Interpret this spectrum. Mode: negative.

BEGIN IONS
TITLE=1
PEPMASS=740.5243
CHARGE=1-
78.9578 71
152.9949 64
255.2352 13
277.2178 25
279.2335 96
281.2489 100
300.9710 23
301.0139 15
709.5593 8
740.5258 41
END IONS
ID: Tentative composition C41H75NO8P-. This scan alone may not settle the call. Observed at 7.8 min. Energy setting: 40.

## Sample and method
Organism: Triticum aestivum
MS platform: Thermo Q Exactive HF-X Orbitrap
Sample metadata: method: negative polarity, C18; strain: Zhengmai 7698; extract: 80% methanol; material: grain; chromatography: Reversed phase; Thermo Hypersil GOLD C18 (100 x 2.1mm, 1.9um); cultivar: ZM7698
Dataset: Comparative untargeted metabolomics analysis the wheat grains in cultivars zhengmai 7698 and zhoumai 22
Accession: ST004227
